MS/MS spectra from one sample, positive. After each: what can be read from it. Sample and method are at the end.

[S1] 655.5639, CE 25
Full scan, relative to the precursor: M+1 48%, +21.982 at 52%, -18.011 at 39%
(81.070,15.1) <C6H9+>, (83.086,8.3) <C6H11+>, (93.070,8.0) <C7H9+>, (95.086,17.7) <C7H11+>, (97.101,7.3) <C7H13+>, (107.086,6.7) <C8H11+>, (109.101,10.6) <C8H13+>, (121.101,11.7) <C9H13+>, (135.117,9.5) <C10H15+>, (655.564,100.0) <C43H75O4+ (precursor)>
ID: Tentative composition C43H75O4+. tR 17.7 min.

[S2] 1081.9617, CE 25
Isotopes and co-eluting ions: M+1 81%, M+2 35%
(86.097,4.1) <C5H12N+>, (184.073,100.0) <C5H15NO4P+>
ID: Tentative composition C65H130N2O7P+. Confidence 0.71. tR 17.7 min.

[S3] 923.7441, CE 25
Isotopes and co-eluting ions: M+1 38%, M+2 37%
(85.102,71.7) <C6H13+>, (95.086,36.7) <C7H11+>, (102.128,42.7), (577.556,57.0) <C38H73O3+>, (578.558,100.0), (640.536,52.1), (641.538,51.9), (652.536,53.9), (666.552,46.6), (855.741,36.8)
ID: Tentative composition C57H104KO6+. Class: Glycerolipids. Another ion of the same compound would help confirm this. Confidence 0.82. tR 17.7 min.

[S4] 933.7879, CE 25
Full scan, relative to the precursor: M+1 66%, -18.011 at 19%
(81.070,1.0) <C6H9+>, (95.086,1.0) <C7H11+>, (599.497,1.0), (603.532,2.1) <C37H72NaO4+>, (623.499,1.1), (625.516,3.7) <C39H70NaO4+>, (629.549,3.0), (651.531,8.1) <C41H72NaO4+>, (677.546,1.3), (933.786,100.0) <C59H106NaO6+ (precursor)>
ID: C59H106NaO6+; most likely C59H106O6 as [M+Na]+. No structure assigned. Confidence 0.75. tR 17.7 min.

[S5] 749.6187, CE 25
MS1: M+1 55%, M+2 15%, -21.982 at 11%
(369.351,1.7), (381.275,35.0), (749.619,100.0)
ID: Ion formula C51H82NaO2+; adduct and structure open. Another ion of the same compound would help confirm this. tR 17.7 min.

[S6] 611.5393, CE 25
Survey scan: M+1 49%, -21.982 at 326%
(81.070,11.7) <C6H9+>, (83.086,22.6) <C6H11+>, (85.102,100.0) <C6H13+>, (95.086,13.7) <C7H11+>, (97.101,24.4) <C7H13+>, (99.117,15.7) <C7H15+>, (109.101,6.9) <C8H13+>, (111.117,11.4) <C8H15+>, (113.133,8.1) <C8H17+>, (611.538,98.3) <C41H71O3+ (precursor)>
ID: Tentative composition C41H71O3+. Another ion of the same compound would help confirm this. Confidence 0.66. tR 17.7 min.

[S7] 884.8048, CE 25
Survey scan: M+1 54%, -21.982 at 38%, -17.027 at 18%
(81.070,21.2) <C6H9+>, (85.102,51.1) <C6H13+>, (95.086,26.3) <C7H11+>, (97.101,18.9) <C7H13+>, (537.524,41.9) <C35H69O3+>, (563.539,69.6) <C37H71O3+>, (585.524,17.3) <C39H69O3+>, (601.517,100.0), (611.537,26.1), (627.530,36.4)
ID: Ion formula C57H106NO5+; adduct and structure open. Confidence 0.98. tR 17.7 min.

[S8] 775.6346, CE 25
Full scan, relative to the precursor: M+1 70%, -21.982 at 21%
(184.073,3.9), (369.351,1.7) <C27H45+>, (407.291,39.1) <C26H40NaO2+>, (775.634,100.0) <C53H84NaO2+ (precursor)>
ID: A weak lead: CE 26:6, C53H84O2, [M+Na]+. Another ion of the same compound would help confirm this. Confidence 0.80. tR 17.7 min.

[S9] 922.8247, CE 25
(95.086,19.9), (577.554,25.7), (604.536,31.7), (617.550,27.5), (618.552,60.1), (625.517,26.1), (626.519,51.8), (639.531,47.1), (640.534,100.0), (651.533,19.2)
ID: Tentative composition C61H109O5+. The selected precursor is its M+1 isotope peak. tR 17.7 min.

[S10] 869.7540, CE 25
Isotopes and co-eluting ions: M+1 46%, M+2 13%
(81.070,1.0) <C6H9+>, (83.086,1.0) <C6H11+>, (95.086,1.3) <C7H11+>, (565.518,3.3), (577.518,3.0), (587.499,3.9), (591.534,4.0), (599.500,4.3) <C37H68NaO4+>, (613.515,5.9) <C38H70NaO4+>, (869.754,100.0) <C54H102NaO6+ (precursor)>
ID: C54H102NaO6+; most likely C54H102O6 as [M+Na]+. No structure assigned. Confidence 0.89. tR 17.7 min.

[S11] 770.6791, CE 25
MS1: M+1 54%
(95.086,4.6) <C7H11+>, (109.101,5.9) <C8H13+>, (135.117,9.2) <C10H15+>, (147.117,12.5) <C11H15+>, (149.132,5.4) <C11H17+>, (161.132,14.1) <C12H17+>, (175.148,6.0) <C13H19+>, (189.164,4.8) <C14H21+>, (243.211,5.3) <C18H27+>, (369.351,100.0) <C27H45+>
ID: C53H88NO2+; most likely C53H84O2 as [M+NH4]+. No structure assigned. Confidence 0.94. tR 17.7 min.

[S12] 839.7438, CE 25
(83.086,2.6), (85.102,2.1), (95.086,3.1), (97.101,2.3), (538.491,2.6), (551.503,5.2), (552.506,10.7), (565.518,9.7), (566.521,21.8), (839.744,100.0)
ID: Ion formula C53H100NaO5+; adduct and structure open. Another ion of the same compound would help confirm this. The spectrum may be mixed. tR 17.7 min.

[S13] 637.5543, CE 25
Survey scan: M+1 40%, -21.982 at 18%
(81.070,7.9) <C6H9+>, (83.086,7.1) <C6H11+>, (85.102,100.0) <C6H13+>, (95.086,8.6) <C7H11+>, (97.102,7.5) <C7H13+>, (99.117,17.0) <C7H15+>, (113.133,8.3) <C8H17+>, (127.148,6.8) <C9H19+>, (321.257,7.1) <C24H33+>, (637.554,88.2) <C43H73O3+ (precursor)>
ID: Tentative composition C43H73O3+. Confidence 0.52. tR 17.7 min.

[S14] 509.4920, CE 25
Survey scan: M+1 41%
(85.102,97.5) <C6H13+>, (95.086,5.0) <C7H11+>, (99.117,15.4) <C7H15+>, (113.133,7.3) <C8H17+>, (127.148,7.2) <C9H19+>, (141.163,4.9) <C10H21+>, (211.205,7.9) <C14H27O+>, (269.248,4.1) <C17H33O2+>, (509.492,100.0) <C33H65O3+ (precursor)>
ID: Tentative composition C33H65O3+. May be an in-source fragment. Confidence 0.70. tR 17.7 min.

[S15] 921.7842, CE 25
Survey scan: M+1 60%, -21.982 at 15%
(81.070,0.8) <C6H9+>, (83.086,0.8) <C6H11+>, (95.086,1.2) <C7H11+>, (603.534,2.8), (611.499,1.2), (617.549,5.1), (625.516,4.9) <C39H70NaO4+>, (639.531,9.2) <C40H72NaO4+>, (653.550,0.8), (921.785,100.0) <C58H106NaO6+ (precursor)>
ID: Tentative composition C58H106NaO6+. tR 17.7 min.

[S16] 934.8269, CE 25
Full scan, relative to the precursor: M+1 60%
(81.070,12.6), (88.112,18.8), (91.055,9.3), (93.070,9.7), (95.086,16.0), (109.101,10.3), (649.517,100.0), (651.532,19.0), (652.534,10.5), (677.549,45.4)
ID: By mass alone: 109.101 C8H13+, 95.086 C7H11+, 93.070 C7H9+, 91.055 C7H7+, 88.112 C5H14N+, 81.070 C6H9+. Formula: undetermined. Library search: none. tR 17.7 min.

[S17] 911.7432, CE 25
(81.070,50.0) <C6H9+>, (85.102,100.0) <C6H13+>, (95.086,60.2) <C7H11+>, (317.284,40.6) <C22H37O+>, (537.522,56.4), (538.526,65.3), (627.532,53.5), (628.536,59.1), (638.556,44.0), (654.552,65.5)
ID: Tentative composition C56H104KO6+. The spectrum may be mixed. tR 17.7 min.

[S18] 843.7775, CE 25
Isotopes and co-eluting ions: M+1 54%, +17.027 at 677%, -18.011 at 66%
(81.070,45.7) <C6H9+>, (83.086,90.0) <C6H11+>, (85.102,45.3) <C6H13+>, (95.086,63.7) <C7H11+>, (97.101,100.0) <C7H13+>, (111.117,62.0) <C8H15+>, (561.523,56.9) <C37H69O3+>, (565.517,53.4), (587.501,69.4), (589.554,68.8)
ID: Tentative composition C55H103O5+. Another ion of the same compound would help confirm this. Confidence 0.53. tR 17.7 min.

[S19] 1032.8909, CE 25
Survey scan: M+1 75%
(81.070,26.7) <C6H9+>, (83.086,17.1) <C6H11+>, (95.086,31.5) <C7H11+>, (109.101,20.8) <C8H13+>, (121.101,22.2) <C9H13+>, (135.117,18.1) <C10H15+>, (265.252,16.7) <C18H33O+>, (395.330,15.4) <C28H43O+>, (603.533,85.9) <C39H71O4+>, (733.611,100.0)
ID: Ion formula C67H118NO6+; adduct and structure open. Class: Glycerolipids. Confidence 0.99. tR 17.7 min.

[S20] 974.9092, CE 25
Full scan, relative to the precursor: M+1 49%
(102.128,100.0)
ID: Tentative composition C62H120NO6+. This scan alone may not settle the call. Confidence 0.84. tR 17.7 min.

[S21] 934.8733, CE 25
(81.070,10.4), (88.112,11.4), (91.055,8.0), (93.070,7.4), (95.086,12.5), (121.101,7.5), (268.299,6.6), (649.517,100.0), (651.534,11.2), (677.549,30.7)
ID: By mass alone: 121.101 C9H13+, 95.086 C7H11+, 93.070 C7H9+, 91.055 C7H7+, 88.112 C5H14N+, 81.070 C6H9+. Formula: undetermined. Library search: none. The spectrum may be mixed. tR 17.7 min.

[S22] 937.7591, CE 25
(81.070,39.0) <C6H9+>, (85.102,97.5) <C6H13+>, (95.086,50.3) <C7H11+>, (97.101,32.8) <C7H13+>, (109.101,36.0) <C8H13+>, (563.538,72.0), (564.542,100.0), (638.557,35.8), (653.547,35.3) <C38H78KO5+>, (654.552,45.3)
ID: Tentative composition C58H106KO6+. Another ion of the same compound would help confirm this. Confidence 0.75. The spectrum may be mixed. tR 17.7 min.

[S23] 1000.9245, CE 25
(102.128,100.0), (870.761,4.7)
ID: Tentative composition C64H122NO6+. Class: Glycerolipids. Confidence 0.83. tR 17.7 min.

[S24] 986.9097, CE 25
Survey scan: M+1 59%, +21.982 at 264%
(81.070,8.7) <C6H9+>, (88.112,100.0), (95.086,11.1) <C7H11+>, (102.128,35.1), (701.549,11.7), (702.549,8.1), (703.564,27.4), (704.566,19.0), (729.575,7.4), (730.581,8.8)
ID: Tentative composition C63H120NO6+. Class: Glycerolipids. This scan alone may not settle the call. Confidence 0.82. tR 17.7 min.

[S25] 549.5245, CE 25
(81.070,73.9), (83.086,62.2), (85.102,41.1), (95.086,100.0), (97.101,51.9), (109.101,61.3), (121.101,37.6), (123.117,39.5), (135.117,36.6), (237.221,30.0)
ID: Formula candidates: C36H69O3+ 0.55. Assuming C36H69O3+: fragments: 237.221 C16H29O+, 135.117 C10H15+, 123.117 C9H15+, 121.101 C9H13+, 109.101 C8H13+, 97.101 C7H13+, 95.086 C7H11+, 85.102 C6H13+, 83.086 C6H11+, 81.070 C6H9+. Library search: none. tR 17.7 min.

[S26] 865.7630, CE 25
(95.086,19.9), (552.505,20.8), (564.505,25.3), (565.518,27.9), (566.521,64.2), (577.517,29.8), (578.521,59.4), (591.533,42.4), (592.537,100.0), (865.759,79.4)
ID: Tentative composition C55H102NaO5+. Another ion of the same compound would help confirm this. The spectrum may be mixed. tR 17.7 min.

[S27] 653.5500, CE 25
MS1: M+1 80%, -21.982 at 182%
(81.070,16.7) <C6H9+>, (83.086,9.1) <C6H11+>, (93.070,10.2) <C7H9+>, (95.086,18.8) <C7H11+>, (97.101,7.2) <C7H13+>, (107.086,7.0) <C8H11+>, (109.101,11.2) <C8H13+>, (121.101,11.7) <C9H13+>, (135.117,8.4) <C10H15+>, (653.548,100.0) <C43H73O4+ (precursor)>
ID: C43H73O4+; most likely C43H74O5 as [M+H-H2O]+. No structure assigned. Confidence 0.82. tR 17.7 min.

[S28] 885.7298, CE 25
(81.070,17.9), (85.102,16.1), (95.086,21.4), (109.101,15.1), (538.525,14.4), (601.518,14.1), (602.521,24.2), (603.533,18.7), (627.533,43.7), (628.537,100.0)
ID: Ion formula C54H102KO6+; adduct and structure open. Another ion of the same compound would help confirm this. The spectrum may be mixed. tR 17.8 min.

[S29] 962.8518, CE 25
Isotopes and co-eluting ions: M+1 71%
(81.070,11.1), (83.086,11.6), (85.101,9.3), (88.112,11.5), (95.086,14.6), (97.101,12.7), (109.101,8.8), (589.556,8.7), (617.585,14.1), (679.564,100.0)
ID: Ion formula C63H112NO5+; adduct and structure open. Another ion of the same compound would help confirm this. tR 17.8 min.

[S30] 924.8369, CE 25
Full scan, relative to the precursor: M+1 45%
(81.070,25.4) <C6H9+>, (83.086,23.1) <C6H11+>, (85.102,100.0) <C6H13+>, (95.086,27.5) <C7H11+>, (549.524,23.8) <C36H69O3+>, (551.541,32.8) <C36H71O3+>, (577.555,79.6) <C38H73O3+>, (625.552,26.9), (641.539,27.2) <C41H71NO4+•>, (651.539,22.7)
ID: Tentative composition C60H110NO5+. Another ion of the same compound would help confirm this. Confidence 0.55. tR 17.8 min.

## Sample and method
Organism: Homo sapiens
Instrument: ABI Sciex 6600 TripleTOF
Genotype: circLARP2 knockout
Material: Cultured cells
Strain: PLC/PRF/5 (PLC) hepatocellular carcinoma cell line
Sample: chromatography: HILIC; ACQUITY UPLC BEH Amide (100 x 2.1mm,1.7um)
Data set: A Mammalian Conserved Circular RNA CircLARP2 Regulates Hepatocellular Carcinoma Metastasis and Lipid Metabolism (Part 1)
